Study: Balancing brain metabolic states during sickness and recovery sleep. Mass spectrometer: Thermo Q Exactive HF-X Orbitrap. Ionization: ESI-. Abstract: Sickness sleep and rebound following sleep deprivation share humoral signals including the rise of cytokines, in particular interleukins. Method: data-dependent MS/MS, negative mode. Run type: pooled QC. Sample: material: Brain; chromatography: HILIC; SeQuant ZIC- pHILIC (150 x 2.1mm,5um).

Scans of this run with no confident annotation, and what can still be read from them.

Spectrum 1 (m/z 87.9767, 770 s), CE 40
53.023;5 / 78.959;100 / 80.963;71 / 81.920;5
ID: Reads as inorganic or metal-containing ion. The spectrum may be mixed.

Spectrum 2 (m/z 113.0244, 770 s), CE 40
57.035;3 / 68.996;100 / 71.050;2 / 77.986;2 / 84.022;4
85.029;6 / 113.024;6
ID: C5H5O3-; most likely C5H6O3 as [M-H]-. No structure assigned. Some main peaks are unassigned, so the spectrum may be mixed. The spectrum may be mixed.

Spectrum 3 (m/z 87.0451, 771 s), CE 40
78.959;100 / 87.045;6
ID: Ion formula probably C4H7O2-. Some main peaks are unassigned, so the spectrum may be mixed. The spectrum may be mixed.

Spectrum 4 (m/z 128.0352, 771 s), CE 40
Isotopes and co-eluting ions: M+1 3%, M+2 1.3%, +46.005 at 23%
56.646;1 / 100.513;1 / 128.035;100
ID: The ion is C5H6NO3-. This scan alone may not settle the call.

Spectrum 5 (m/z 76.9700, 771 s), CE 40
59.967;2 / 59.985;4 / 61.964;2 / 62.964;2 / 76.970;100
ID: Reads as inorganic or metal-containing ion.

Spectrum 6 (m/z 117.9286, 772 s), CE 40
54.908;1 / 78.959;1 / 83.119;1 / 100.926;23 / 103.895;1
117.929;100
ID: Reads as inorganic or metal-containing ion.

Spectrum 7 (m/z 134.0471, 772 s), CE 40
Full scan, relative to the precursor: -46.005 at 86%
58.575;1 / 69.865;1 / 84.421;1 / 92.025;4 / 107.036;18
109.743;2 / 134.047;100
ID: The ion is C5H4N5-.
Assigned peaks: 134.047 = C5H4N5- (precursor); 107.036 = C4H3N4- (HCN lost); 92.025 = C4H2N3- (CH2N2 lost)

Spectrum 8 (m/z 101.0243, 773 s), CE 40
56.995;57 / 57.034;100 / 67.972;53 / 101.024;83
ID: The ion is C4H5O3-. The spectrum may be mixed.

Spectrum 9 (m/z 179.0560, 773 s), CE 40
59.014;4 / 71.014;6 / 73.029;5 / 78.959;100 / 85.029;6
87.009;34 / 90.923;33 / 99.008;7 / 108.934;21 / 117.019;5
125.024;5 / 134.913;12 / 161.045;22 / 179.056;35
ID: The ion is C6H11O6-. Some main peaks are unassigned, so the spectrum may be mixed.

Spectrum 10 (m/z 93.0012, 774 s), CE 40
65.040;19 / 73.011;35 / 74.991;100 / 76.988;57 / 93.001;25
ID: Ion formula probably C2H5O2S-. Another ion of the same compound would help confirm this. The spectrum may be mixed.

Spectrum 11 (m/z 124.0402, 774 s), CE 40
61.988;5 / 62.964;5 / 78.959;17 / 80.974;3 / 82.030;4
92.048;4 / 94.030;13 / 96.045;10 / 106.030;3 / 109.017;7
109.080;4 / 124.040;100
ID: The ion is C6H6NO2-.

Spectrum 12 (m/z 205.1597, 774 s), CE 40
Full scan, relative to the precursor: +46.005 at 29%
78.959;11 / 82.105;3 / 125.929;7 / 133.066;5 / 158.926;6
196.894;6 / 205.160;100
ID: C14H21O-; most likely C14H22O as [M-H]-. No structure assigned.

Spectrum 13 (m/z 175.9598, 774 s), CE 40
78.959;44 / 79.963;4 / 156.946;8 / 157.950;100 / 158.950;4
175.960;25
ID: Reads as inorganic or metal-containing ion.

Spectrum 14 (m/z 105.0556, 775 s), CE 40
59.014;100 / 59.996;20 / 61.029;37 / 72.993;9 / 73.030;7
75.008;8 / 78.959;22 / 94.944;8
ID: [M-H]- of C4H10O3; a weak lead is Diethylene glycol, OCCOCCO or something close to it. Likely class: Organooxygen compounds.
Chance of each structure for C4H10O3 [M-H]-: Diethylene glycol, OCCOCCO 0.49; none of these 0.51
Assigned peaks: 75.008 = C2H3O3- (C2H6 lost); 73.030 = C3H5O2- (CH4O lost); 61.029 = C2H5O2- (C2H4O lost); 59.014 = C2H3O2- (C2H6O lost)

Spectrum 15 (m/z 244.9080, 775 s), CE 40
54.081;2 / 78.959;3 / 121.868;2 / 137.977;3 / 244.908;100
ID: Ion formula probably C8Cl3N2O-.

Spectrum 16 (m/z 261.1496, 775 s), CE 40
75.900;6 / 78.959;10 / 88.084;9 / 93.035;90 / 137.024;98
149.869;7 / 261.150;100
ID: Tentatively Homosalate, CC1CC(OC(=O)c2ccccc2O)CC(C)(C)C1 (C16H22O3, [M-H]-). Likely class: Benzene and substituted derivatives.
Chance of each structure for C16H22O3 [M-H]-: Homosalate, CC1CC(OC(=O)c2ccccc2O)CC(C)(C)C1 0.53; 2-(3,3,5-trimethylcyclohexyl)oxybenzoic acid, CC1CC(Oc2ccccc2C(=O)O)CC(C)(C)C1 0.10; 2-(3,4,5-trimethylcyclohexyl)oxybenzoic acid, CC1CC(Oc2ccccc2C(=O)O)CC(C)C1C 0.05; none of these 0.32
Assigned peaks: 261.150 = C16H21O3- (precursor); 137.024 = C7H5O3-; 93.035 = C6H5O-

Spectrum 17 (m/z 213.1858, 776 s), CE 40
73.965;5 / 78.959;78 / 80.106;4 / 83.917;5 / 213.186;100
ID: The ion is C13H25O2-.

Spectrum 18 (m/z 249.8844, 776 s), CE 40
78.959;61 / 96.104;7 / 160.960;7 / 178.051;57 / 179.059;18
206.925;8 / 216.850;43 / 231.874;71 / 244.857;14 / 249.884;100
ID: Reads as inorganic or metal-containing ion. The spectrum may be mixed.

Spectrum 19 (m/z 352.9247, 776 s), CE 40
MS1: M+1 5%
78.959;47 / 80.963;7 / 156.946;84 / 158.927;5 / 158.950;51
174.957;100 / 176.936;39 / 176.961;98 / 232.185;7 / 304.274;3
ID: Reads as inorganic or metal-containing ion.

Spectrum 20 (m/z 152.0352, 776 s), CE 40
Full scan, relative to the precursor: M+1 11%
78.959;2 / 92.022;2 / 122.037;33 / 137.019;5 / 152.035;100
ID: C7H6NO3-; most likely C7H7NO3 as [M-H]-. No structure assigned.

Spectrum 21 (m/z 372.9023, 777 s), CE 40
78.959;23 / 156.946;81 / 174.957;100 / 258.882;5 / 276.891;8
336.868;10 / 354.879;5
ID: Reads as inorganic or metal-containing ion.

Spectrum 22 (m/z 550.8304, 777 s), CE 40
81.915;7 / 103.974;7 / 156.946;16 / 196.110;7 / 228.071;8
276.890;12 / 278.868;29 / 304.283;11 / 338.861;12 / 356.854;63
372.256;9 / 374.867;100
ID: Reads as inorganic or metal-containing ion.

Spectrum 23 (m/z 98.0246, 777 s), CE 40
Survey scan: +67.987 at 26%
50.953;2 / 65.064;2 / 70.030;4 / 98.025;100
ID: C4H4NO2-; most likely C4H5NO2 as [M-H]-. No structure assigned.
Chance of each structure for C4H5NO2 [M-H]-: Succinimide, O=C1CCC(=O)N1 0.35; none of these 0.65
Assigned peaks: 98.025 = C4H4NO2- (precursor); 70.030 = C3H4NO- (CO lost)

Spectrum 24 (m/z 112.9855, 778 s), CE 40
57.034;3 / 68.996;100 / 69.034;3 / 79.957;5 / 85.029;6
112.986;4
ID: [M-H]- of C2HF3O2; a weak lead is Trifluoroacetic acid, O=C(O)C(F)(F)F or something close to it. Likely class: Carboxylic acids and derivatives. The spectrum may be mixed.
Chance of each structure for C2HF3O2 [M-H]-: Trifluoroacetic acid, O=C(O)C(F)(F)F 0.49; none of these 0.51
Assigned peaks: 112.986 = C2F3O2- (precursor); 68.996 = CF3- (CO2 lost)

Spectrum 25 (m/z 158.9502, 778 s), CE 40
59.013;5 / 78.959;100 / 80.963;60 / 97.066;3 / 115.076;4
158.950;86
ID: Reads as inorganic or metal-containing ion. The spectrum may be mixed.

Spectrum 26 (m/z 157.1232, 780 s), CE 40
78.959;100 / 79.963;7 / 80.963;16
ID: Ion formula probably C9H17O2-. Some main peaks are unassigned, so the spectrum may be mixed. The spectrum may be mixed.

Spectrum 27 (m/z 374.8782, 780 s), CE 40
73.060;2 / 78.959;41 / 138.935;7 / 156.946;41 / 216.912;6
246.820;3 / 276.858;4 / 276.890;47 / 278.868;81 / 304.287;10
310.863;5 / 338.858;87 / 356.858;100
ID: Reads as inorganic or metal-containing ion.

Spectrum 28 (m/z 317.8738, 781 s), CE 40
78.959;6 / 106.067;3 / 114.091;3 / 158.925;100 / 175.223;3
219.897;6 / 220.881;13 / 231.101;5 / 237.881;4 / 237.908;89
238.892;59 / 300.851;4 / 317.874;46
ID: Reads as inorganic or metal-containing ion.

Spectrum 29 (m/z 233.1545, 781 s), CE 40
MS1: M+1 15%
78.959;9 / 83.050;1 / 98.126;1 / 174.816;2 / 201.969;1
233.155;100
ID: Ion formula probably C15H21O2-.
